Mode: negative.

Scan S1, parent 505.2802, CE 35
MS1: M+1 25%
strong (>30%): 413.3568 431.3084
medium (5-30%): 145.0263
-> Ion formula C28H41O8-; adduct and structure open. This scan alone may not settle the call. Some main peaks are unassigned, so the spectrum may be mixed. Elutes at 4653 s.

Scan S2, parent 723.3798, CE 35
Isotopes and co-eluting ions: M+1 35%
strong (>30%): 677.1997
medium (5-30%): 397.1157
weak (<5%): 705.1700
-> Ion formula probably C34H59O16-. This scan alone may not settle the call. Some main peaks are unassigned, so the spectrum may be mixed. Elutes at 4650 s.

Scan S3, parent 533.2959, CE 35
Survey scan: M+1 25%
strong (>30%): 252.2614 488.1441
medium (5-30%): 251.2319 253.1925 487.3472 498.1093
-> Ion formula C26H45O11-; adduct and structure open. This scan alone may not settle the call. Some main peaks are unassigned, so the spectrum may be mixed. Elutes at 4637 s.

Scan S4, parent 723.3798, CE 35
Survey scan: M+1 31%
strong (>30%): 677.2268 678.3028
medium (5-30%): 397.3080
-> Ion formula probably C34H59O16-. This scan alone may not settle the call. Some main peaks are unassigned, so the spectrum may be mixed. Elutes at 4648 s.

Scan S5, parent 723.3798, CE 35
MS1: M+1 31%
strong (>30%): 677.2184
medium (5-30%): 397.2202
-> Ion formula probably C34H59O16-. This scan alone may not settle the call. Some main peaks are unassigned, so the spectrum may be mixed. Elutes at 4647 s.

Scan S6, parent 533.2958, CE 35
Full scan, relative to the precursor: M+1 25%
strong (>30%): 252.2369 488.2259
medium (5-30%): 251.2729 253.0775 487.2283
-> Ion formula C26H45O11-; adduct and structure open. This scan alone may not settle the call. Elutes at 4645 s.

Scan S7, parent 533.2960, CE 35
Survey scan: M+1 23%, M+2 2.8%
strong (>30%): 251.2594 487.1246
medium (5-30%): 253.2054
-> Ion formula C26H45O11-; adduct and structure open. This scan alone may not settle the call. Some main peaks are unassigned, so the spectrum may be mixed. Elutes at 4631 s.

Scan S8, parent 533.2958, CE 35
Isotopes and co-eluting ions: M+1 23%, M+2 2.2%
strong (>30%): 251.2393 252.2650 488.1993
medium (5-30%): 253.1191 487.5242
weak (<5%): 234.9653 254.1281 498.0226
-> Ion formula C26H45O11-; adduct and structure open. This scan alone may not settle the call. Some main peaks are unassigned, so the spectrum may be mixed. Elutes at 4652 s.

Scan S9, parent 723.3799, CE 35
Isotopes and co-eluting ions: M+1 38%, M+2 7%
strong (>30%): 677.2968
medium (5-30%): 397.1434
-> Ion formula probably C34H59O16-. This scan alone may not settle the call. Some main peaks are unassigned, so the spectrum may be mixed. Elutes at 4652 s.

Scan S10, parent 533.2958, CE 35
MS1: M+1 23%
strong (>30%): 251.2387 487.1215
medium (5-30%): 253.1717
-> Ion formula C26H45O11-; adduct and structure open. This scan alone may not settle the call. Some main peaks are unassigned, so the spectrum may be mixed. Elutes at 4649 s.

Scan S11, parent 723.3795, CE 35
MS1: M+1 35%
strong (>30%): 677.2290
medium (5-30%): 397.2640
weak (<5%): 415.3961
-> Ion formula probably C34H59O16-. This scan alone may not settle the call. Some main peaks are unassigned, so the spectrum may be mixed. Elutes at 4634 s.

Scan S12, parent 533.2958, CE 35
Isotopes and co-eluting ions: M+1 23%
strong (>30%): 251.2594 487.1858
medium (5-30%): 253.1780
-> Ion formula C26H45O11-; adduct and structure open. This scan alone may not settle the call. Some main peaks are unassigned, so the spectrum may be mixed. Elutes at 4642 s.

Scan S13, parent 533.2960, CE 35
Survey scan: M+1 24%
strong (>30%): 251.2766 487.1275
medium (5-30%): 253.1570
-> Ion formula C26H45O11-; adduct and structure open. This scan alone may not settle the call. Some main peaks are unassigned, so the spectrum may be mixed. Elutes at 4634 s.

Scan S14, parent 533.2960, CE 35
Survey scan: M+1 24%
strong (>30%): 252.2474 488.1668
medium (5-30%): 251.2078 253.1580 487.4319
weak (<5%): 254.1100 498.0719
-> Ion formula C26H45O11-; adduct and structure open. This scan alone may not settle the call. Some main peaks are unassigned, so the spectrum may be mixed. Elutes at 4636 s.

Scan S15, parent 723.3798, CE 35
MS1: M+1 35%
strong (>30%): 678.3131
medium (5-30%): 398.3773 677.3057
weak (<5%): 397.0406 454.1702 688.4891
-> Ion formula probably C34H59O16-. This scan alone may not settle the call. Elutes at 4650 s.

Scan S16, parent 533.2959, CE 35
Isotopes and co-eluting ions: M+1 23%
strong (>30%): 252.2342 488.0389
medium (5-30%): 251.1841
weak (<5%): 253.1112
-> Ion formula C26H45O11-; adduct and structure open. This scan alone may not settle the call. Some main peaks are unassigned, so the spectrum may be mixed. Elutes at 4640 s.

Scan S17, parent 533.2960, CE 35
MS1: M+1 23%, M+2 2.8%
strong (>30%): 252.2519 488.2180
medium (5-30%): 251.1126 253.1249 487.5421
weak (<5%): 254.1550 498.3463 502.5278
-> Ion formula C26H45O11-; adduct and structure open. This scan alone may not settle the call. Some main peaks are unassigned, so the spectrum may be mixed. Elutes at 4633 s.

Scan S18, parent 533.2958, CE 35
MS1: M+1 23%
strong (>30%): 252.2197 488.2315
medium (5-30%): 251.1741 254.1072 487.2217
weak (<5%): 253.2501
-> Ion formula C26H45O11-; adduct and structure open. This scan alone may not settle the call. Some main peaks are unassigned, so the spectrum may be mixed. Elutes at 4650 s.

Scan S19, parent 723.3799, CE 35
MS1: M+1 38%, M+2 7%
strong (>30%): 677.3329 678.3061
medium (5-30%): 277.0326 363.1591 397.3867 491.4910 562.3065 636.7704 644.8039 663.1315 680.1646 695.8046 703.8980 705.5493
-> Ion formula probably C34H59O16-. This scan alone may not settle the call. Elutes at 4653 s.

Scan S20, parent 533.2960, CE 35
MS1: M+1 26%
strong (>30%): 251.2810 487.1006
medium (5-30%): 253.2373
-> Ion formula C26H45O11-; adduct and structure open. This scan alone may not settle the call. Some main peaks are unassigned, so the spectrum may be mixed. Elutes at 4654 s.

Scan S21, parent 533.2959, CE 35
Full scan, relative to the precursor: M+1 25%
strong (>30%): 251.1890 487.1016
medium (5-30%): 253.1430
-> Ion formula C26H45O11-; adduct and structure open. This scan alone may not settle the call. Some main peaks are unassigned, so the spectrum may be mixed. Elutes at 4637 s.

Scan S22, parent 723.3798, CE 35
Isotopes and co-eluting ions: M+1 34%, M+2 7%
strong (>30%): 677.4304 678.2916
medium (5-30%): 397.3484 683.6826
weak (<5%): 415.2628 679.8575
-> Ion formula probably C34H59O16-. This scan alone may not settle the call. Some main peaks are unassigned, so the spectrum may be mixed. Elutes at 4633 s.

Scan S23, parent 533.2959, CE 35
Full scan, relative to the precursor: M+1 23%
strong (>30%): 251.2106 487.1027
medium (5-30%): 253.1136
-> Ion formula C26H45O11-; adduct and structure open. This scan alone may not settle the call. Some main peaks are unassigned, so the spectrum may be mixed. Elutes at 4639 s.

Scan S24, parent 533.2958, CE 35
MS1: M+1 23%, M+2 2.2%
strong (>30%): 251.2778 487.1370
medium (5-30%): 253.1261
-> Ion formula C26H45O11-; adduct and structure open. This scan alone may not settle the call. Some main peaks are unassigned, so the spectrum may be mixed. Elutes at 4652 s.

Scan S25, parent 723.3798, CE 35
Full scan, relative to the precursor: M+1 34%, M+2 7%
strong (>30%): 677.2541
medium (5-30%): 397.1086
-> Ion formula probably C34H59O16-. This scan alone may not settle the call. Some main peaks are unassigned, so the spectrum may be mixed. Elutes at 4632 s.

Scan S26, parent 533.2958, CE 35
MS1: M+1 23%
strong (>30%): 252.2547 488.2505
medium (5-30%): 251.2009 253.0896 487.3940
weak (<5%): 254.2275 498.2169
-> Ion formula C26H45O11-; adduct and structure open. This scan alone may not settle the call. Some main peaks are unassigned, so the spectrum may be mixed. Elutes at 4642 s.

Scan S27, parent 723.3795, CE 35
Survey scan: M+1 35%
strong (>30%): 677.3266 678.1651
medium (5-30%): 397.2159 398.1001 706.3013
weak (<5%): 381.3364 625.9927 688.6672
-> Ion formula probably C34H59O16-. This scan alone may not settle the call. Some main peaks are unassigned, so the spectrum may be mixed. Elutes at 4635 s.

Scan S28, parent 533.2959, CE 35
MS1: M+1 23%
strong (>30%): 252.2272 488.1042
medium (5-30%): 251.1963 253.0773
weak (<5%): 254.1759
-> Ion formula C26H45O11-; adduct and structure open. This scan alone may not settle the call. Some main peaks are unassigned, so the spectrum may be mixed. Elutes at 4647 s.

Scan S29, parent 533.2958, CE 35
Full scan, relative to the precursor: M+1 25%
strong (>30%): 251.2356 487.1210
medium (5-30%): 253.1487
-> Ion formula C26H45O11-; adduct and structure open. This scan alone may not settle the call. Some main peaks are unassigned, so the spectrum may be mixed. Elutes at 4644 s.

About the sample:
Listed for the study as a whole: Petroselinum crispum, blank sample
Acquired on: LTQ-FT (Thermo Fisher Scientific)
Sample metadata: organism: Petroselinum crispum; tissue: shoot; treatment: cultivation shelf grown
Data set: LC-MS analysis of parsley
